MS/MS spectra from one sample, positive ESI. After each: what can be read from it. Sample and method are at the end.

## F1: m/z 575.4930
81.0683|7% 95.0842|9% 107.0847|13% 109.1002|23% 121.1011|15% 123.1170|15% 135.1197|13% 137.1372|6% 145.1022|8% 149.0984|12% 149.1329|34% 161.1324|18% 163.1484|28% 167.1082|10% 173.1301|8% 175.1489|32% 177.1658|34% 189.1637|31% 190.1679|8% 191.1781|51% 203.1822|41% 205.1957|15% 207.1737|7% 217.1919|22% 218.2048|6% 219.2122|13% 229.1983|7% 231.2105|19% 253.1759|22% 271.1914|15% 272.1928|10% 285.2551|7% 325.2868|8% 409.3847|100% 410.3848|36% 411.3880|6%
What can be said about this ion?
Low-mass fragments fit 163.1484 C12H19+. Formula: undetermined. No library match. Retention 1061 s.

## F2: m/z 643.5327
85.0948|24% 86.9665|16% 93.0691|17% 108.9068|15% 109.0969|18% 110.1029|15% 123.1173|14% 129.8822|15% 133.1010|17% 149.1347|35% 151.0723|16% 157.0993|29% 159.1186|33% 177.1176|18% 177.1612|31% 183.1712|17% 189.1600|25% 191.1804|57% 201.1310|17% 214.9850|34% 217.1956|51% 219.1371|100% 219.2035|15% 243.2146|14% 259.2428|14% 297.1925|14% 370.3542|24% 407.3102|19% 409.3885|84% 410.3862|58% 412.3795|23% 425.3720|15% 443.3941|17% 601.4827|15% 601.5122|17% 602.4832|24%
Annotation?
Neutral losses: C3H6 to 601.4827. Low-mass fragments fit 123.1173 C9H15+. Formula: undetermined. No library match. Retention 1076 s.

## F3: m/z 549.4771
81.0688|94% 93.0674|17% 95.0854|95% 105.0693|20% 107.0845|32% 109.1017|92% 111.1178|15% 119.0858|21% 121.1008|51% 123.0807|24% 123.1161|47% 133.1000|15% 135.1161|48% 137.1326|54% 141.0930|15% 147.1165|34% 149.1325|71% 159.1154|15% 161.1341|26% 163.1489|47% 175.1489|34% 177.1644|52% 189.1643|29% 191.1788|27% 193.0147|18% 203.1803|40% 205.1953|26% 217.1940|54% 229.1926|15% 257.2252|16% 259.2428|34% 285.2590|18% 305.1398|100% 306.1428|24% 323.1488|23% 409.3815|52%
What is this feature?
Low-mass fragments fit 163.1489 C12H19+, 111.1178 C8H15+, 109.1017 C8H13+. Formula: undetermined. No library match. Retention 1095 s.

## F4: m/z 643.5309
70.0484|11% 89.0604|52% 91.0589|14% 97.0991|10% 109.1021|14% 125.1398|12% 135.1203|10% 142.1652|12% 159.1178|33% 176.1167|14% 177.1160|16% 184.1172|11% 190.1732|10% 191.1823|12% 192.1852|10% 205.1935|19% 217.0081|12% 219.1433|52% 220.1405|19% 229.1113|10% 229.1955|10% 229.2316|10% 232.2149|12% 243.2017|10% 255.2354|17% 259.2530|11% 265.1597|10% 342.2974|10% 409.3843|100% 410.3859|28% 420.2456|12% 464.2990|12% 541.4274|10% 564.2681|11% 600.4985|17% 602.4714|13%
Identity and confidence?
Low-mass fragments fit 109.1021 C8H13+, 97.0991 C7H13+, 89.0604 C4H9O2+. Commonly read as 89.0604 (polyethylene glycol unit), though other structures fit. Formula: undetermined. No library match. Retention 1098 s.

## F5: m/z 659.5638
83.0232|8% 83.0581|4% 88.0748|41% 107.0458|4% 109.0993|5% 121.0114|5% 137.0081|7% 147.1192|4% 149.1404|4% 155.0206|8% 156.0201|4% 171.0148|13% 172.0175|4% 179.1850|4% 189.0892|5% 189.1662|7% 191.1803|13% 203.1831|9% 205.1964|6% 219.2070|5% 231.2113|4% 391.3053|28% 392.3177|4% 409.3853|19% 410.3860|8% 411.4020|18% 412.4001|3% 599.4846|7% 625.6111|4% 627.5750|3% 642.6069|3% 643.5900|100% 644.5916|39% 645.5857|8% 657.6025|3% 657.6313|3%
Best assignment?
Low-mass fragments fit 88.0748 C4H10NO+, 83.0232 C3H3N2O+. Formula: undetermined. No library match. Retention 1107 s.

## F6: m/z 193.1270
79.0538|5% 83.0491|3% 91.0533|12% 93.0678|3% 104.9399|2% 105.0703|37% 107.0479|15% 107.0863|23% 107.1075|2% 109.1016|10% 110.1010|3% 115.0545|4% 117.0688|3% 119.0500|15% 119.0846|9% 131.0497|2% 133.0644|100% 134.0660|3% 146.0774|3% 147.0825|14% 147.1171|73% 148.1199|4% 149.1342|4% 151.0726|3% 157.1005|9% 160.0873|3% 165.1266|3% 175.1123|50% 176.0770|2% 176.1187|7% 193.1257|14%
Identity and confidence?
Formula: undetermined. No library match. Retention 1108 s.

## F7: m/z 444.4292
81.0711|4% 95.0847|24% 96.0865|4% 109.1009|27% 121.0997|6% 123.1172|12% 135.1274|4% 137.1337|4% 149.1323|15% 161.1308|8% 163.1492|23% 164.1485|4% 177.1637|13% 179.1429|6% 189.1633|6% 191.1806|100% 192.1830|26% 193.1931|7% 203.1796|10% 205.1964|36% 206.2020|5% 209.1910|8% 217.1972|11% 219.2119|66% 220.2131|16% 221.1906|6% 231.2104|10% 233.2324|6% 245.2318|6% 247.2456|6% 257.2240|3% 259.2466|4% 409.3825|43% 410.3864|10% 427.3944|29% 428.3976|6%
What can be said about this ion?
Low-mass fragments fit 163.1492 C12H19+, 123.1172 C9H15+. Formula: undetermined. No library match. Retention 1113 s.

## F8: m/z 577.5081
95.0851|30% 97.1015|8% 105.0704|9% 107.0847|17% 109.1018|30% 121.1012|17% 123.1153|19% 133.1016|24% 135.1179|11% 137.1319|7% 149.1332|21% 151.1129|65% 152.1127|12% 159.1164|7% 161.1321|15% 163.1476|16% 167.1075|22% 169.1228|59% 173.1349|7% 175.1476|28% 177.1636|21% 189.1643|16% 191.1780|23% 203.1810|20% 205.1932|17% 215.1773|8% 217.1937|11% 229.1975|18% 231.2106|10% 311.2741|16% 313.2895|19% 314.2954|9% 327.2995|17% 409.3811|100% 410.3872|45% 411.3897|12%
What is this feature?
Low-mass fragments fit 135.1179 C10H15+, 109.1018 C8H13+, 97.1015 C7H13+. Formula: undetermined. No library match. Retention 1124 s.

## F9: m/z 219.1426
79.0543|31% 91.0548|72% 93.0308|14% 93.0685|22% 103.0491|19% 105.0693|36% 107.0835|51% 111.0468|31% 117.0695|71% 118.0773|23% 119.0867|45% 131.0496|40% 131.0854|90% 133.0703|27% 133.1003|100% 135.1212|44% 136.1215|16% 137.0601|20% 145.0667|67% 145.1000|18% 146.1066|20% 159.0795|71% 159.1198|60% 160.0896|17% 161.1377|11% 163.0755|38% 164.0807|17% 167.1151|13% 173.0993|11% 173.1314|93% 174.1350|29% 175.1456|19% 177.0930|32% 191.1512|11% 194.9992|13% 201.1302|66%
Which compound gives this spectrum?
Neutral losses: H2O to 201.1302, C2H6O to 173.0993, C2H4O2 to 159.1198. Formula: undetermined. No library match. Retention 1128 s.

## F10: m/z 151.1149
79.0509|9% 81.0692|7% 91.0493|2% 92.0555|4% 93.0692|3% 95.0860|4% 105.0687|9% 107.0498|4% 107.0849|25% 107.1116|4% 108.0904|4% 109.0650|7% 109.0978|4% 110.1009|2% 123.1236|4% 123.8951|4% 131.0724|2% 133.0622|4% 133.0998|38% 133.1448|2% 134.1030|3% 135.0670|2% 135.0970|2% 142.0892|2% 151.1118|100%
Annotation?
Formula: undetermined. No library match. Retention 1129 s.

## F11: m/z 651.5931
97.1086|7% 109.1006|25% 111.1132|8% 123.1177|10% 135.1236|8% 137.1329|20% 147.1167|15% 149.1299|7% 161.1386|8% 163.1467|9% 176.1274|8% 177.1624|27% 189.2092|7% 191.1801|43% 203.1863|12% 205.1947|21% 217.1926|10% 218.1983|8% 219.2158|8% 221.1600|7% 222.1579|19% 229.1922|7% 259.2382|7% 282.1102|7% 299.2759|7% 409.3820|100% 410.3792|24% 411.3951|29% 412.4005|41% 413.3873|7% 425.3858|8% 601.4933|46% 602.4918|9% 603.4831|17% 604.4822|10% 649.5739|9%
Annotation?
Low-mass fragments fit 161.1386 C6H17N4O+, 137.1329 C10H17+, 123.1177 C9H15+. Formula: undetermined. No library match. Retention 1134 s.

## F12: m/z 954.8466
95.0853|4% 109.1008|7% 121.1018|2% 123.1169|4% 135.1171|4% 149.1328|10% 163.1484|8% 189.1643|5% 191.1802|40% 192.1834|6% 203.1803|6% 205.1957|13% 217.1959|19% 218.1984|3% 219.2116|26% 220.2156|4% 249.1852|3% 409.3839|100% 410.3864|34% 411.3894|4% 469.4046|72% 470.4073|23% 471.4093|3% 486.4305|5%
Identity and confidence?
Ion formula probably C61H112NO6+. This spectrum alone may not be enough to confirm it. Retention 1138 s.
Peaks: m/z 95.0853 C7H11+ | m/z 109.1008 C8H13+ | m/z 163.1484 C12H19+ | m/z 189.1643 C14H21+ | m/z 191.1802 C14H23+ | m/z 203.1803 C15H23+ | m/z 205.1957 C15H25+ | m/z 217.1959 C16H25+ | m/z 219.2116 C16H27+ | m/z 409.3839 C30H49+ | m/z 469.4046 C32H53O2+ | m/z 486.4305 C32H56NO2+

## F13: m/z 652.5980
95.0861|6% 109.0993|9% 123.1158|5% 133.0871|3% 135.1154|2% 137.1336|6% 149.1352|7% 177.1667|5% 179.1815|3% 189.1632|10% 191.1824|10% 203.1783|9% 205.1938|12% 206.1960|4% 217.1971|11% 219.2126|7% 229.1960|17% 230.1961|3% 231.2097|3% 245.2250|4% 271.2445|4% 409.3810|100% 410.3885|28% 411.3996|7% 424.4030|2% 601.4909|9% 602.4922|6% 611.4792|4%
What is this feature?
Low-mass fragments fit 137.1336 C10H17+, 95.0861 C7H11+. Ranked ion formulas (unconfirmed): C44H78NO2+ (76% of fragment height). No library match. Retention 1161 s.

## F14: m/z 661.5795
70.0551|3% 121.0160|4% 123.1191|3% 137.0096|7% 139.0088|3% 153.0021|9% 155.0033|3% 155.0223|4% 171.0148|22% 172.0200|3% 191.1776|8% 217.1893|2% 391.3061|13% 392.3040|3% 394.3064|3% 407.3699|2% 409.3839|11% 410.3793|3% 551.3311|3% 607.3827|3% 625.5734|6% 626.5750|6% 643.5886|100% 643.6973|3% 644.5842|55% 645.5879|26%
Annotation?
Likely inorganic or metal-containing ion. Retention 1171 s.

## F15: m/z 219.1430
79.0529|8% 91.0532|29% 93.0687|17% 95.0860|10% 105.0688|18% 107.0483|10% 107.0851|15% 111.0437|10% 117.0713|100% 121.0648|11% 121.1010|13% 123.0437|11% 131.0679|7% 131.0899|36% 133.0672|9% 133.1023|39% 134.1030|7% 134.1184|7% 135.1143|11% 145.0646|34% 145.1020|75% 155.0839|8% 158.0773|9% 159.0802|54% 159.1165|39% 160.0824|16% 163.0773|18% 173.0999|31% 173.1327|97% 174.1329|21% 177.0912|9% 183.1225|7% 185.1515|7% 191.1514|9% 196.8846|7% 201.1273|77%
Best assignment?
Neutral losses: C2H6O to 173.0999. Formula: undetermined. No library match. Retention 1197 s.

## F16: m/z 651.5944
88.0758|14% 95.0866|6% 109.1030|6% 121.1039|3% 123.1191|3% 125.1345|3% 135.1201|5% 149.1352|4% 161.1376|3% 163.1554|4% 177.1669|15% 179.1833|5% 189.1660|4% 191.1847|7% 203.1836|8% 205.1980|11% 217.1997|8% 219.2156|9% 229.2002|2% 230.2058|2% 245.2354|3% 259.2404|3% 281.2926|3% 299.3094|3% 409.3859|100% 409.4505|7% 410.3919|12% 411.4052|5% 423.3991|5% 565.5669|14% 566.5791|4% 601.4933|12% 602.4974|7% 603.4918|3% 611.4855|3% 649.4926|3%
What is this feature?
Low-mass fragments fit 95.0866 C7H11+, 88.0758 C4H10NO+. Formula: undetermined. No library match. Retention 1202 s.

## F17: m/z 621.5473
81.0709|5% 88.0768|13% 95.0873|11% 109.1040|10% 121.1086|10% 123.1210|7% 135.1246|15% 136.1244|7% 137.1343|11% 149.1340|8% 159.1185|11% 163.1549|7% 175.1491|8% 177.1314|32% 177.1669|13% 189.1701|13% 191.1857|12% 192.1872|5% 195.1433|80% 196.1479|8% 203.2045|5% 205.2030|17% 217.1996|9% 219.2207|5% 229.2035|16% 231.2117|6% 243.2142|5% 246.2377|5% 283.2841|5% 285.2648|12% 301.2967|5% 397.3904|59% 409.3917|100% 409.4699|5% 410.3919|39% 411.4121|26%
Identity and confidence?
Low-mass fragments fit 163.1549 C6H19N4O+, 88.0768 C4H10NO+. Formula: undetermined. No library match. Retention 1202 s.

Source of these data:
Species: Euphorbia horrida
Instrument: Maxis II q-TOF
Preparation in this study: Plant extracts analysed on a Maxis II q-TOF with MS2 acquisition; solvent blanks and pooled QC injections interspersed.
Title: Various plant parts
MassIVE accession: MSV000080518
